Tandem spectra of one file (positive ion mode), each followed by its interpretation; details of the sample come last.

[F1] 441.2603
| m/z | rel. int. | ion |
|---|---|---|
| 81.0694 | 31 | C6H9+ |
| 93.0692 | 23 | C7H9+ |
| 95.0848 | 29 | C7H11+ |
| 105.0690 | 21 | C8H9+ |
| 107.0847 | 29 | C8H11+ |
| 109.1003 | 74 | C8H13+ |
| 119.0846 | 28 | C9H11+ |
| 121.1002 | 22 | C9H13+ |
| 123.1158 | 22 | C9H15+ |
| 133.1001 | 23 | C10H13+ |
| 135.1157 | 18 | C10H15+ |
| 140.1422 | 23 |  |
| 143.0844 | 29 | C11H11+ |
| 145.1000 | 40 | C11H13+ |
| 151.0742 | 51 | C9H11O2+ |
| 157.1000 | 22 | C12H13+ |
| 159.1156 | 17 | C12H15+ |
| 169.0999 | 29 | C13H13+ |
| 171.1155 | 19 | C13H15+ |
| 179.1052 | 31 | C11H15O2+ |
| 197.0943 | 21 | C14H13O+ |
| 197.1308 | 40 | C15H17+ |
| 207.1362 | 32 | C13H19O2+ |
| 243.1362 | 38 | C16H19O2+ |
| 301.2138 | 18 | C20H29O2+ |
| 361.3549 | 31 |  |
| 423.2482 | 100 |  |
| 441.2571 | 19 | precursor |
Interpretation: Best ion formula, uncertain: C27H37O5+. Retention time: 571 s.

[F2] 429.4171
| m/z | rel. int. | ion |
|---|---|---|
| 79.0538 | 6 | C6H7+ |
| 81.0695 | 33 | C6H9+ |
| 83.0850 | 9 | C6H11+ |
| 84.0803 | 8 | C5H10N+ |
| 93.0692 | 14 | C7H9+ |
| 95.0848 | 32 | C7H11+ |
| 97.1004 | 6 | C7H13+ |
| 105.0692 | 6 | C8H9+ |
| 107.0848 | 17 | C8H11+ |
| 109.1004 | 39 | C8H13+ |
| 119.0847 | 6 | C9H11+ |
| 121.1003 | 15 | C9H13+ |
| 123.1159 | 22 | C9H15+ |
| 133.1002 | 7 | C10H13+ |
| 135.1158 | 19 | C10H15+ |
| 138.1267 | 14 | C9H16N+ |
| 140.1423 | 13 | C9H18N+ |
| 145.1001 | 8 | C11H13+ |
| 147.1158 | 7 | C11H15+ |
| 149.1315 | 28 | C11H17+ |
| 154.1579 | 7 | C10H20N+ |
| 157.1001 | 5 | C12H13+ |
| 159.1157 | 6 | C12H15+ |
| 208.2045 | 36 | C14H26N+ |
| 276.2667 | 100 | C19H34N+ |
| 393.2721 | 6 |  |
| 411.2802 | 8 |  |
| 429.4171 | 62 | precursor |
Interpretation: Tentatively CC(C)=CCNCCCCN(CC=C(C)C)CC1C(C)=CCC2C(C)(C)CCCC12C or a related isomer (C29H52N2, [M+H]+). Retention time: 606 s.
Possible structures for C29H52N2 [M+H]+ (probability): CC(C)=CCNCCCCN(CC=C(C)C)CC1C(C)=CCC2C(C)(C)CCCC12C: 19% | CC(C)=CCCC(C)=CCCC(C)=CCNCCCCNCC=C(C)CCC=C(C)C (in silico): 10% | something else: 71%

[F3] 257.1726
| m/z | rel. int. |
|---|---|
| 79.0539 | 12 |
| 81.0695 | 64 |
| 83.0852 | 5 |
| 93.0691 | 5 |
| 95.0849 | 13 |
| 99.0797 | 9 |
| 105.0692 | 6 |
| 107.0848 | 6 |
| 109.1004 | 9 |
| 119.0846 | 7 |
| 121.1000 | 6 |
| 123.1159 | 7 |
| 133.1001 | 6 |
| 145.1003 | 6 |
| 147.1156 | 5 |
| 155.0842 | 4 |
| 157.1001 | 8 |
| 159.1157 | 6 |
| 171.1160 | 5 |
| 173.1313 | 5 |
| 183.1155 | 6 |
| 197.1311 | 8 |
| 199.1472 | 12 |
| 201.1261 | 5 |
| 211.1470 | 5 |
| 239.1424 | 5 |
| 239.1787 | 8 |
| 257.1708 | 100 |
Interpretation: Formula candidates: C14H25O4+, score 0.55. Assuming C14H25O4+: peaks explained: 173.1313 C13H17+, 171.1160 C13H15+, 159.1157 C12H15+, 157.1001 C12H13+, 155.0842 C12H11+, 147.1156 C11H15+, 145.1003 C11H13+, 133.1001 C10H13+, 123.1159 C9H15+, 121.1000 C9H13+, 119.0846 C9H11+, 109.1004 C8H13+, 107.0848 C8H11+, 105.0692 C8H9+, 99.0797 C6H11O+, 95.0849 C7H11+, 93.0691 C7H9+, 83.0852 C6H11+, 81.0695 C6H9+, 79.0539 C6H7+. Retention time: 580 s.

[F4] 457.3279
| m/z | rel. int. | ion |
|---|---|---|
| 81.0694 | 74 | C6H9+ |
| 83.0850 | 52 | C6H11+ |
| 93.0692 | 39 | C7H9+ |
| 95.0848 | 76 | C7H11+ |
| 97.1005 | 30 | C7H13+ |
| 105.0691 | 30 | C8H9+ |
| 107.0847 | 54 | C8H11+ |
| 109.0640 | 30 | C7H9O+ |
| 109.1004 | 100 | C8H13+ |
| 119.0846 | 36 | C9H11+ |
| 121.1002 | 47 | C9H13+ |
| 123.1159 | 46 | C9H15+ |
| 130.1580 | 73 |  |
| 133.1001 | 39 | C10H13+ |
| 135.1158 | 37 | C10H15+ |
| 137.1315 | 33 | C10H17+ |
| 145.1000 | 36 | C11H13+ |
| 147.1156 | 34 | C11H15+ |
| 159.1156 | 37 | C12H15+ |
| 167.1032 | 61 |  |
| 183.0982 | 85 |  |
| 189.0143 | 29 |  |
| 229.2258 | 79 |  |
| 315.1183 | 51 |  |
| 331.1128 | 92 |  |
| 385.1592 | 45 |  |
| 439.3236 | 40 |  |
| 457.3261 | 43 | precursor |
Interpretation: Best ion formula, uncertain: C29H45O4+. Retention time: 586 s.

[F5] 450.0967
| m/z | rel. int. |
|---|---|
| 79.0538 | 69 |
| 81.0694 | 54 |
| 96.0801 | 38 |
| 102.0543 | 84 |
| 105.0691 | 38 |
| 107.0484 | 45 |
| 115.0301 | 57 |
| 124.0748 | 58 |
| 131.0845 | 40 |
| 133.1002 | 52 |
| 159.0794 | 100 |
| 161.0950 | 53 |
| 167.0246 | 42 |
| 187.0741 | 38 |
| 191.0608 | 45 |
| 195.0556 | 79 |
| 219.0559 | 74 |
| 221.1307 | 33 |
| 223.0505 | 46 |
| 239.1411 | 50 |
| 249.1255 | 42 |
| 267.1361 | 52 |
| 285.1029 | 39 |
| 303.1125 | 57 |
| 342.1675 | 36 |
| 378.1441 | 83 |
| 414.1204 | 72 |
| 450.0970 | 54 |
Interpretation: Losses from the precursor: HCl to 414.1204. Fragments with one fitting formula: 133.1002 C10H13+, 131.0845 C10H11+, 124.0748 C7H10NO+, 107.0484 C7H7O+, 105.0691 C8H9+, 102.0543 C4H8NO2+, 96.0801 C6H10N+, 81.0694 C6H9+, 79.0538 C6H7+. Retention time: 575 s.

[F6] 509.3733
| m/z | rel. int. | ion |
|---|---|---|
| 81.0693 | 13 | C6H9+ |
| 84.0801 | 7 | C5H10N+ |
| 95.0847 | 14 | C7H11+ |
| 107.0846 | 5 | C8H11+ |
| 109.1002 | 15 | C8H13+ |
| 121.1001 | 4 | C9H13+ |
| 123.1157 | 9 | C9H15+ |
| 135.1156 | 11 | C10H15+ |
| 138.1265 | 12 | C9H16N+ |
| 140.1421 | 11 | C9H18N+ |
| 149.1312 | 18 | C11H17+ |
| 154.1576 | 7 | C10H20N+ |
| 208.2042 | 31 | C14H26N+ |
| 225.2306 | 13 | C14H29N2+ |
| 276.2662 | 81 | C19H34N+ |
| 305.1867 | 9 | C14H29N2O3S+ |
| 429.4168 | 100 | C29H53N2+ (loss of SO3) |
Interpretation: C29H53N2O3S+; most likely C29H52N2O3S as [M+H]+. No structure assigned. Retention time: 604 s.

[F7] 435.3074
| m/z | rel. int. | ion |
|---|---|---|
| 81.0695 | 59 | C6H9+ |
| 83.0851 | 29 | C6H11+ |
| 93.0693 | 41 | C7H9+ |
| 95.0849 | 69 | C7H11+ |
| 97.1005 | 35 | C7H13+ |
| 98.9835 | 56 |  |
| 105.0692 | 33 | C8H9+ |
| 107.0847 | 56 | C8H11+ |
| 109.1004 | 73 | C8H13+ |
| 112.1113 | 29 |  |
| 119.0847 | 47 | C9H11+ |
| 121.1003 | 64 | C9H13+ |
| 123.1160 | 33 | C9H15+ |
| 125.0952 | 42 | C8H13O+ |
| 127.1108 | 59 | C8H15O+ |
| 133.1002 | 53 | C10H13+ |
| 135.1158 | 38 | C10H15+ |
| 141.0901 | 33 | C8H13O2+ |
| 143.1058 | 28 | C8H15O2+ |
| 145.1003 | 39 | C11H13+ |
| 147.1157 | 33 | C11H15+ |
| 149.0224 | 45 | C8H5O3+ |
| 159.1156 | 29 | C12H15+ |
| 161.1314 | 27 | C12H17+ |
| 173.1312 | 28 | C13H17+ |
| 196.9018 | 100 |  |
| 381.2759 | 30 | C26H37O2+ (loss of 3 H2O) |
| 399.2861 | 44 | C26H39O3+ (loss of 2 H2O) |
Interpretation: Best ion formula, uncertain: C26H43O5+. Retention time: 601 s.

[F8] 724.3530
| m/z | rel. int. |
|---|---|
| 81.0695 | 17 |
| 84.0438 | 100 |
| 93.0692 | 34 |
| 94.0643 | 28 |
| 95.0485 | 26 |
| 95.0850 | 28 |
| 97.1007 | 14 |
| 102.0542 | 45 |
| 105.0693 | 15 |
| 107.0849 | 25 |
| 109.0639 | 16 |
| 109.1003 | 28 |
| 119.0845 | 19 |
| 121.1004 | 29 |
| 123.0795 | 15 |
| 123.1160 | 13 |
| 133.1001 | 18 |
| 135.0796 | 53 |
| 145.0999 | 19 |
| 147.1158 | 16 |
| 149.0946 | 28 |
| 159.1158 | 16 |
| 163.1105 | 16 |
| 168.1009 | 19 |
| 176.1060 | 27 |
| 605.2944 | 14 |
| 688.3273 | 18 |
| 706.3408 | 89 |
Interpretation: Losses from the precursor: H2O to 706.3408. Formula candidates: C40H49F3N3O6+, score 0.86; C33H58NO14S+, score 0.13. The first would be C40H48F3N3O6 as [M+H]+. Assuming C40H49F3N3O6+: peaks explained: 706.3408 C40H47F3N3O5+, 163.1105 C11H15O+, 159.1158 C12H15+, 149.0946 C10H13O+, 147.1158 C11H15+, 145.0999 C11H13+, 133.1001 C10H13+, 123.1160 C9H15+, 123.0795 C8H11O+, 121.1004 C9H13+, 119.0845 C9H11+, 109.1003 C8H13+, 109.0639 C7H9O+, 107.0849 C8H11+, 105.0693 C8H9+, 102.0542 C4H8NO2+, 97.1007 C7H13+, 95.0850 C7H11+, 95.0485 C6H7O+, 94.0643 C6H8N+, 93.0692 C7H9+, 84.0438 C4H6NO+, 81.0695 C6H9+. Retention time: 578 s.

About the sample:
Source given for the study: environmental samples
Acquired on: Q Exactive
Material: sea spray aerosol
Bloom: 1
Setting: BEAST 2018 mesocosm experiment
Data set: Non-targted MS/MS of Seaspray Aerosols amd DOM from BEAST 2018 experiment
